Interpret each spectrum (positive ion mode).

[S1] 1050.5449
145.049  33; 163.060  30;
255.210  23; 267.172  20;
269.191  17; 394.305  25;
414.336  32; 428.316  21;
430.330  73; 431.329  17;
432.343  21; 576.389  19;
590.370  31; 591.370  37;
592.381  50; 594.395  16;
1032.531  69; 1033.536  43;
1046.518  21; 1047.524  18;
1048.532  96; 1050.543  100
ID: C50H84NO22+; most likely C50H83NO22 as [M+H]+. No structure assigned. Estimated probability 0.80. Elutes at 3.0 min.
Structure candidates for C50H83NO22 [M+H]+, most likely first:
  0.04 CC1CNC2(OC3CC4C5CCC6CC(OC7OC(CO)C(OC8OC(CO)C(O)C(OC9OCC(O)C(O)C9O)C8OC8OC(CO)C(O)C(O)C8O)C(O)C7O)CCC6(C)C5CCC4(C)C3C2C)C(O)C1 (in silico)
  0.04 CC1CCC2(NC1)OC1CC3C4CCC5CC(OC6OC(CO)C(OC7OC(CO)C(O)C(OC8OCC(O)C(O)C8O)C7OC7OC(CO)C(O)C(O)C7O)C(O)C6O)C(O)CC5(C)C4CCC3(C)C1C2C (in silico)
  0.04 Lycoperoside H, CC1CNC2C(C)C3C(CC4C5CCC6CC(OC7OC(CO)C(OC8OC(CO)C(O)C(OC9OCC(O)C(O)C9O)C8OC8OC(CO)C(O)C(O)C8O)C(O)C7O)CCC6(C)C5CCC43C)OC2(O)C1
  0.88 none of these
Fragment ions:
  145.049 C6H9O4+
  163.060 C6H11O5+
  255.210 C19H27+
  269.191 C19H25O+
  414.336 C27H44NO2+
  428.316 C27H42NO3+
  430.330 C27H44NO3+
  431.329 C31H43O+
  590.370 C33H52NO8+
  591.370 C30H55O11+
  1032.531 C50H82NO21+ (loss of H2O)
  1050.543 C50H84NO22+ (precursor)

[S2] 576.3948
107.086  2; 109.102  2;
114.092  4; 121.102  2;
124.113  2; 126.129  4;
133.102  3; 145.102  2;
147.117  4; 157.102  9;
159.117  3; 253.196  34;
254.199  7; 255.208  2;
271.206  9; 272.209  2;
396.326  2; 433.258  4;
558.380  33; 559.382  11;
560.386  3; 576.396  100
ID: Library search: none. Formula: undetermined. Small ions: 159.117 C12H15+, 157.102 C12H13+, 147.117 C11H15+, 145.102 C11H13+, 133.102 C10H13+, 126.129 C8H16N+, 124.113 C8H14N+, 121.102 C9H13+, 109.102 C8H13+, 107.086 C8H11+. Elutes at 3.4 min.

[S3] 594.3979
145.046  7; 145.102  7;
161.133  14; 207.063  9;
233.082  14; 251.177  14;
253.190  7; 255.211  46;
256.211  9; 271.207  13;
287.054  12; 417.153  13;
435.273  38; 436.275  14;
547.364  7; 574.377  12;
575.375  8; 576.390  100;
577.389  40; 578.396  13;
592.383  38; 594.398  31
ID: C33H56NO8+; most likely C33H55NO8 as [M+H]+. No structure assigned. Estimated probability 0.89. Elutes at 2.9 min.
Structure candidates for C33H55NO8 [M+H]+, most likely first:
  0.18 CC1CNC2(OC3CC4C5CCC6CC(OC7OC(CO)C(O)C(O)C7O)CCC6(C)C5CCC4(C)C3C2C)C(O)C1 (in silico)
  0.82 none of these
Fragment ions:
  145.102 C11H13+
  161.133 C12H17+
  233.082 C13H13O4+
  255.211 C19H27+
  271.207 C19H27O+
  287.054 C15H11O6+
  435.273 C25H39O6+ (loss of C8H17NO2)
  547.364 C32H51O7+ (loss of CH5NO)
  576.390 C33H54NO7+ (loss of H2O)
  594.398 C33H56NO8+ (precursor)

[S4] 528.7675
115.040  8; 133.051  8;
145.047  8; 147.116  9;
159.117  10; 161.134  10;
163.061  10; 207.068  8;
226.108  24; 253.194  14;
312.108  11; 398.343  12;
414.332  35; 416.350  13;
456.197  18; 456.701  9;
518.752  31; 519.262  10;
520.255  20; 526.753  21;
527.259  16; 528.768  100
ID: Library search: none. Formula: undetermined. Small ions: 161.134 C12H17+, 159.117 C12H15+, 115.040 C5H7O3+. Elutes at 3.4 min.

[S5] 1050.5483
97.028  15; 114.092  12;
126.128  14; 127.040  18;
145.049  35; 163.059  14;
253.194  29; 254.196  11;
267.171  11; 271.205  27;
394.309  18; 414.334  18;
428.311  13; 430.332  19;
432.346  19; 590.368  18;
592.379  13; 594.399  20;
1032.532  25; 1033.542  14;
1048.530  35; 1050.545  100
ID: C50H84NO22+; most likely C50H83NO22 as [M+H]+. No structure assigned. Estimated probability 0.81. Elutes at 3.1 min.
Fragment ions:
  97.028 C5H5O2+
  114.092 C6H12NO+
  126.128 C8H16N+
  127.040 C6H7O3+
  145.049 C6H9O4+
  163.059 C6H11O5+
  253.194 C19H25+
  271.205 C19H27O+
  430.332 C27H44NO3+
  432.346 C27H46NO3+
  590.368 C33H52NO8+
  594.399 C33H56NO8+
  1032.532 C50H82NO21+ (loss of H2O)
  1050.545 C50H84NO22+ (precursor)

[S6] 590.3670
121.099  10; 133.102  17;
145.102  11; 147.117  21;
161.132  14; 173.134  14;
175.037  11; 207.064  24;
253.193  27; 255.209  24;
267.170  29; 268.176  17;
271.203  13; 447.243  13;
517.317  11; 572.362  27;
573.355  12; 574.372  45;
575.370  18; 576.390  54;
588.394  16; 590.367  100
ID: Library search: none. Formula: undetermined. Small ions: 147.117 C11H15+, 145.102 C11H13+, 133.102 C10H13+. Elutes at 3.1 min.

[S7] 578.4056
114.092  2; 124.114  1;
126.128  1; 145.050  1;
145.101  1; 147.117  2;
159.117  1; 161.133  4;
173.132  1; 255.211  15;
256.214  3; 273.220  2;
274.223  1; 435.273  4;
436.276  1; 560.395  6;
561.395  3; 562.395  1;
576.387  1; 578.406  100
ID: [M+H]+ of C33H55NO7; probably CC1CCC2(NC1)OC1CC3C4CCC5CC(OC6OC(CO)C(O)C(O)C6O)CCC5(C)C4CCC3(C)C1C2C or a near isomer. Estimated probability 0.71. Elutes at 3.2 min.
Structure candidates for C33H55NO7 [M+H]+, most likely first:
  0.71 CC1CCC2(NC1)OC1CC3C4CCC5CC(OC6OC(CO)C(O)C(O)C6O)CCC5(C)C4CCC3(C)C1C2C
  0.29 none of these
Fragment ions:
  114.092 C6H12NO+
  126.128 C8H16N+
  145.050 C6H9O4+
  145.101 C11H13+
  147.117 C11H15+
  159.117 C12H15+
  161.133 C12H17+
  173.132 C13H17+
  255.211 C19H27+
  273.220 C19H29O+
  435.273 C25H39O6+ (loss of C8H17NO)
  560.395 C33H54NO6+ (loss of H2O)
  578.406 C33H56NO7+ (precursor)

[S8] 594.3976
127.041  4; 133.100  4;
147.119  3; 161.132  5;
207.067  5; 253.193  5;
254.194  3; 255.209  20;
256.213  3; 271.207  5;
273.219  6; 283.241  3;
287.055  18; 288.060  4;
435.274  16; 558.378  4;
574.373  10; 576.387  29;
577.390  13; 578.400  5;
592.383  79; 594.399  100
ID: Composition C33H56NO8+; not identified further. A better scan would help confirm this. Elutes at 3.1 min.

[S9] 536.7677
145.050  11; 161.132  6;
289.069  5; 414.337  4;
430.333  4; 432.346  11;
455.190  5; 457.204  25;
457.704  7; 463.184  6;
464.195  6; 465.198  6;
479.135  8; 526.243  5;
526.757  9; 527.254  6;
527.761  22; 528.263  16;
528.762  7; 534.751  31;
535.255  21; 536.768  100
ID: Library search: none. Formula: undetermined. Elutes at 3.0 min.

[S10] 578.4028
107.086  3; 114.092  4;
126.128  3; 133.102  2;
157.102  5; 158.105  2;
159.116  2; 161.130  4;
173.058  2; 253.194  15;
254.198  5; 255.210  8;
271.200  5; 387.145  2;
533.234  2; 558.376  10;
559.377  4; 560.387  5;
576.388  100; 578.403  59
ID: Composition C33H56NO7+; not identified further. Elutes at 3.2 min.

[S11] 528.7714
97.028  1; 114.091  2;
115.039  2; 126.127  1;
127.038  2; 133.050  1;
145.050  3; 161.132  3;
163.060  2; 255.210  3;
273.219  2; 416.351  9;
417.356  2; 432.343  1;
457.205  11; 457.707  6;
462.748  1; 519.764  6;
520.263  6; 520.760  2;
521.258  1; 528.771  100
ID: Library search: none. Formula: undetermined. Small ions: 126.127 C8H16N+. Elutes at 3.2 min.

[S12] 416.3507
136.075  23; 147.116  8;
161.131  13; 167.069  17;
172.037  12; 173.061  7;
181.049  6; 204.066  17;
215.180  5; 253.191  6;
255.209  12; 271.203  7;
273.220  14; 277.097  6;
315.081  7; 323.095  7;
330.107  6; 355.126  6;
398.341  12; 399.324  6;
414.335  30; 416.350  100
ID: Composition C27H46NO2+; not identified further. A better scan would help confirm this. Elutes at 3.3 min.

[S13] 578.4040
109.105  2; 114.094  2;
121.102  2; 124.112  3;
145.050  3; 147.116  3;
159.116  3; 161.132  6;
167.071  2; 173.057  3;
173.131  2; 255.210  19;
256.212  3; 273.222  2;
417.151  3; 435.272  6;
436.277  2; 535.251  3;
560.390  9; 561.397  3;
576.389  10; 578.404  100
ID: Tentatively CC1CCC2(NC1)OC1CC3C4CCC5CC(OC6OC(CO)C(O)C(O)C6O)CCC5(C)C4CCC3(C)C1C2C or a related isomer (C33H55NO7, [M+H]+). Class: Steroids and steroid derivatives. Estimated probability 0.68. Elutes at 3.3 min.
Structure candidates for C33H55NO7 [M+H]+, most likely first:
  0.68 CC1CCC2(NC1)OC1CC3C4CCC5CC(OC6OC(CO)C(O)C(O)C6O)CCC5(C)C4CCC3(C)C1C2C
  0.32 none of these
Fragment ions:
  121.102 C9H13+
  124.112 C8H14N+
  145.050 C6H9O4+
  147.116 C11H15+
  159.116 C12H15+
  161.132 C12H17+
  167.071 C9H11O3+
  173.131 C13H17+
  255.210 C19H27+
  273.222 C19H29O+
  435.272 C25H39O6+ (loss of C8H17NO)
  578.404 C33H56NO7+ (precursor)

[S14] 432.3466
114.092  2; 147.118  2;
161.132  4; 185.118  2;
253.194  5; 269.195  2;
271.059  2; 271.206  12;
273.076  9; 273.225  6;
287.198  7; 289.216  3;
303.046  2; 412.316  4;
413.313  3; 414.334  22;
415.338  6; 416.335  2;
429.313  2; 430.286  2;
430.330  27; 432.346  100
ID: Composition C27H46NO3+; not identified further. A better scan would help confirm this. Elutes at 3.1 min.

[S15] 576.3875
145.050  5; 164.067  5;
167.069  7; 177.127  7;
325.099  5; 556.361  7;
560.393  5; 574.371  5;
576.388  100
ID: Tentative composition C33H54NO7+. A better scan would help confirm this. Elutes at 3.1 min.

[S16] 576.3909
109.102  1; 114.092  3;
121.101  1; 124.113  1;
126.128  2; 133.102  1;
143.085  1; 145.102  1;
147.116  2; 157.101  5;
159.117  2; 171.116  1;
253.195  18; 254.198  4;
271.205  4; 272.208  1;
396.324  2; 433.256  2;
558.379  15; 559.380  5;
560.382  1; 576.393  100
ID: Tentatively 3beta-{O-glucopyranosyloxy}-22alphaN-spirosol-5-ene, CC1CCC2(NC1)OC1CC3C4CC=C5CC(OC6OC(CO)C(O)C(O)C6O)CCC5(C)C4CCC3(C)C1C2C or a related isomer (C33H53NO7, [M+H]+). Estimated probability 0.51. Elutes at 3.4 min.
Structure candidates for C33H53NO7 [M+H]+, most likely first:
  0.51 3beta-{O-glucopyranosyloxy}-22alphaN-spirosol-5-ene, CC1CCC2(NC1)OC1CC3C4CC=C5CC(OC6OC(CO)C(O)C(O)C6O)CCC5(C)C4CCC3(C)C1C2C
  0.49 none of these
Fragment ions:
  109.102 C8H13+
  114.092 C6H12NO+
  121.101 C9H13+
  124.113 C8H14N+
  126.128 C8H16N+
  133.102 C10H13+
  143.085 C11H11+
  145.102 C11H13+
  147.116 C11H15+
  157.101 C12H13+
  159.117 C12H15+
  171.116 C13H15+
  253.195 C19H25+
  271.205 C19H27O+
  433.256 C25H37O6+ (loss of C8H17NO)
  558.379 C33H52NO6+ (loss of H2O)
  576.393 C33H54NO7+ (precursor)

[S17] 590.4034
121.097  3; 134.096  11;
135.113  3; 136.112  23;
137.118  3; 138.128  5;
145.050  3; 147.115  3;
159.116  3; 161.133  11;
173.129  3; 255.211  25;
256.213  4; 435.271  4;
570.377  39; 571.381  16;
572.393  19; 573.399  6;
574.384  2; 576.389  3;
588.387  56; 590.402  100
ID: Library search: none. Ranked ion formulas (unconfirmed): C32H57NNaO7+ (94% of fragment height). Precursor loses H2O to 572.393. Small ions: 161.133 C12H17+, 138.128 C9H16N+, 136.112 C9H14N+. Elutes at 3.3 min.

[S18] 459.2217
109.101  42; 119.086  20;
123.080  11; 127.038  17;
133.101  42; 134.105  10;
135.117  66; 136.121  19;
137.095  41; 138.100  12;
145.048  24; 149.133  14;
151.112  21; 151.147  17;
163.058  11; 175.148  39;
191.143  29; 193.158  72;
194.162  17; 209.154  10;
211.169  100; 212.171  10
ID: Tentatively CC1=CC(=O)CC(C)(C)C1CCC(C)OC1OC(COC(=O)CC(=O)O)C(O)C(O)C1O or a related isomer (C22H34O10, [M+H]+). Estimated probability 0.66. Elutes at 3.3 min.
Structure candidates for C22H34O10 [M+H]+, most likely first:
  0.66 CC1=CC(=O)CC(C)(C)C1CCC(C)OC1OC(COC(=O)CC(=O)O)C(O)C(O)C1O
  0.34 none of these
Fragment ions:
  109.101 C8H13+
  119.086 C9H11+
  123.080 C8H11O+
  127.038 C6H7O3+
  133.101 C10H13+
  135.117 C10H15+
  137.095 C9H13O+
  145.048 C6H9O4+
  149.133 C11H17+
  151.112 C10H15O+
  151.147 C11H19+
  175.148 C13H19+
  191.143 C13H19O+
  193.158 C13H21O+
  209.154 C13H21O2+
  211.169 C13H23O2+

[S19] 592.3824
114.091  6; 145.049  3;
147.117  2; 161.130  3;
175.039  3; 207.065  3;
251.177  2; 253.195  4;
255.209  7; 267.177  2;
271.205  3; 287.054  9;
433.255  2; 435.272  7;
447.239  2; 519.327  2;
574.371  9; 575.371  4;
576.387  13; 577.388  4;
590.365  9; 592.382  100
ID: Tentative composition C33H54NO8+. A better scan would help confirm this. Estimated probability 0.77. Elutes at 3.1 min.
Fragment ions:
  114.091 C6H12NO+
  145.049 C6H9O4+
  147.117 C11H15+
  175.039 C10H7O3+
  207.065 C11H11O4+
  253.195 C19H25+
  255.209 C19H27+
  267.177 C19H23O+
  271.205 C19H27O+
  287.054 C15H11O6+
  435.272 C25H39O6+ (loss of C8H15NO2)
  447.239 C25H35O7+ (loss of C8H19NO)
  574.371 C33H52NO7+ (loss of H2O)
  592.382 C33H54NO8+ (precursor)

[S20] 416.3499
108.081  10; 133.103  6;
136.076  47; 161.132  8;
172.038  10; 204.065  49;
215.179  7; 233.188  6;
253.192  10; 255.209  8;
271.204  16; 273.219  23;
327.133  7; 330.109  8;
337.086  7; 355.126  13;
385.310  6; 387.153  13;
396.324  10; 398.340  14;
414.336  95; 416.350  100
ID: Tentative composition C27H46NO2+. A better scan would help confirm this. Elutes at 3.3 min.

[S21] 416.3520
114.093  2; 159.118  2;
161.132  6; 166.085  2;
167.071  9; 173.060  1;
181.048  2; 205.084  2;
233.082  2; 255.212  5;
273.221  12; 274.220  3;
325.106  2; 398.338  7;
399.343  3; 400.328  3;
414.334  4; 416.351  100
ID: Composition C27H46NO2+; not identified further. A better scan would help confirm this. Elutes at 3.2 min.

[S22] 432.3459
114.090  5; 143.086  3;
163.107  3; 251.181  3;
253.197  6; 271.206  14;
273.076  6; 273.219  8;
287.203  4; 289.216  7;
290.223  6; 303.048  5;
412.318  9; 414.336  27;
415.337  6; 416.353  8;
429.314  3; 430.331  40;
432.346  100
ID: C27H46NO3+; most likely C27H45NO3 as [M+H]+. No structure assigned. Elutes at 3.1 min.

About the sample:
Organism or sample type: Solanum lycopersicum
Instrument: maXis
Material: petiole
Method: maXis QTOF, C18, positive mode
Dataset: 3D Nightshade MaXis
Keywords: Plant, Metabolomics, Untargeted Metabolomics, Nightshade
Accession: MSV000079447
